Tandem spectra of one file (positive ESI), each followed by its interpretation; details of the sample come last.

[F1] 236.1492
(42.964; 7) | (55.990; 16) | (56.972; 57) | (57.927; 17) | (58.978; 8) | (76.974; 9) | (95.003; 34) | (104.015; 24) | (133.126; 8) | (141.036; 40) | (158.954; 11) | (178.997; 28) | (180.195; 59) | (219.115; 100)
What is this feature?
Ion formula probably C10H22NO5+. Another ion of the same compound would help confirm this. Some main peaks are unassigned, so the spectrum may be mixed. RT 58.0 min.

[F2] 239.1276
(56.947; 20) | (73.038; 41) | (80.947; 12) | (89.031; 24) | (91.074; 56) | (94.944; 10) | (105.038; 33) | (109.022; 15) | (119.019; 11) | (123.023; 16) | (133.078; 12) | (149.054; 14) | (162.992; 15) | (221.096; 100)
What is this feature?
Ion formula probably C13H19O4+. Another ion of the same compound would help confirm this. Some main peaks are unassigned, so the spectrum may be mixed. RT 58.0 min.

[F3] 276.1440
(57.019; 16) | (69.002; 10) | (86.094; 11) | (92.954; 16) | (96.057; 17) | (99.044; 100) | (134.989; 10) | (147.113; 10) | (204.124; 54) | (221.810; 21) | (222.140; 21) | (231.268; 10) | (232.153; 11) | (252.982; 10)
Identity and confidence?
Ion formula probably C12H22NO6+. RT 58.0 min.

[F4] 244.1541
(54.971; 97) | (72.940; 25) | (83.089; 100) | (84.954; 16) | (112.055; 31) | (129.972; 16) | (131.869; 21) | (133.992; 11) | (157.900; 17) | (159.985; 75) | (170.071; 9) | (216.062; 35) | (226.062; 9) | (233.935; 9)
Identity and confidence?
Ion formula probably C12H22NO4+. A better scan would help confirm this. Some main peaks are unassigned, so the spectrum may be mixed. RT 58.0 min.

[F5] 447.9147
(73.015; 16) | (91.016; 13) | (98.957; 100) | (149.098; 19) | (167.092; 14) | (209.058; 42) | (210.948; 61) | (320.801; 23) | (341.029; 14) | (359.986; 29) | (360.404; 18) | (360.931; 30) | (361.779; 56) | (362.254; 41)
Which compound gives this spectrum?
Unassigned. RT 58.0 min.

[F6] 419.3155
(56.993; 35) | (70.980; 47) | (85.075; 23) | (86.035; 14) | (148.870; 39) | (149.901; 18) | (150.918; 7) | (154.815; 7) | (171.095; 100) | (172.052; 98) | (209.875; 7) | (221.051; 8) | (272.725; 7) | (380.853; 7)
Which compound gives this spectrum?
Ion formula probably C26H43O4+. A better scan would help confirm this. Some main peaks are unassigned, so the spectrum may be mixed. RT 58.0 min.

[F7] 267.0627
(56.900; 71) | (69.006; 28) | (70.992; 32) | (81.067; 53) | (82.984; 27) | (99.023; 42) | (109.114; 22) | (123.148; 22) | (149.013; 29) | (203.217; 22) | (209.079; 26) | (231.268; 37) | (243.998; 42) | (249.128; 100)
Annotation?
Ion formula probably C14H12NaO4+. Some main peaks are unassigned, so the spectrum may be mixed. RT 58.0 min.

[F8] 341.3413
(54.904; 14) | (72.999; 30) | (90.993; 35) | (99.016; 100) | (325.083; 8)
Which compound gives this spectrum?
Ion formula probably C22H45O2+. Some main peaks are unassigned, so the spectrum may be mixed. RT 58.0 min.

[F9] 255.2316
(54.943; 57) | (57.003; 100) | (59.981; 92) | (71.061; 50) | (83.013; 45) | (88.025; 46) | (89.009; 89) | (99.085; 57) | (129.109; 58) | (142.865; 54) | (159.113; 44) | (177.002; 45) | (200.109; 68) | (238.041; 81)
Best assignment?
Unknown. RT 58.0 min.

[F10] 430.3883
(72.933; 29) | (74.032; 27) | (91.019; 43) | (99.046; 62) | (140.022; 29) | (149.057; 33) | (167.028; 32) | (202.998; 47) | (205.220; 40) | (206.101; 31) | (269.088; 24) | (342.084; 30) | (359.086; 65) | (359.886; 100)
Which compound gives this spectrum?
Unknown. RT 58.0 min.

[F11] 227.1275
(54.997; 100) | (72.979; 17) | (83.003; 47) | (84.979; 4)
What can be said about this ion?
The ion is C12H19O4+. A better scan would help confirm this. Some main peaks are unassigned, so the spectrum may be mixed. RT 58.0 min.

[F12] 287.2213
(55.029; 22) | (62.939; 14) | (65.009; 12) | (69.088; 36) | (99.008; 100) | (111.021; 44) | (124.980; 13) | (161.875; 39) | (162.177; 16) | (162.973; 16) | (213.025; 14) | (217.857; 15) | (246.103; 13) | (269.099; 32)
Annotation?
No confident match or formula. RT 58.0 min.

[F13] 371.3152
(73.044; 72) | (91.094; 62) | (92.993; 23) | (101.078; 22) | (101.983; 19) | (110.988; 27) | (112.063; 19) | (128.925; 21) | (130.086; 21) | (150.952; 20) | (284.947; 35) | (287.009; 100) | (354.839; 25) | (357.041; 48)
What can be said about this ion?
No confident match or formula. RT 58.1 min.

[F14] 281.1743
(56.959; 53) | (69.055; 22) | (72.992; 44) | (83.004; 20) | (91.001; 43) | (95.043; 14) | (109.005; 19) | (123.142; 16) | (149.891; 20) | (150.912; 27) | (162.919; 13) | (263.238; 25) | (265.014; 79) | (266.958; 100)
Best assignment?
Unknown. RT 58.1 min.

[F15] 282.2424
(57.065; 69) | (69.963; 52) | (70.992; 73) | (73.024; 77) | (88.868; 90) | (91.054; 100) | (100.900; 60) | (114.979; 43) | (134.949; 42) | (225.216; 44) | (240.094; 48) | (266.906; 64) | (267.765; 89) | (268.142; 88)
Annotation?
Ion formula probably C17H32NO2+. RT 58.1 min.

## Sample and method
Organism: Homo sapiens
MS platform: Orbitrap Eclipse
Preparation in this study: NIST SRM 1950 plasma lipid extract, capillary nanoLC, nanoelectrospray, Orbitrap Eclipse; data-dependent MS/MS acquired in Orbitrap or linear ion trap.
Material: plasma (NIST SRM 1950 reference material)
Method: MS/MS in quadrupole linear ion trap
Project: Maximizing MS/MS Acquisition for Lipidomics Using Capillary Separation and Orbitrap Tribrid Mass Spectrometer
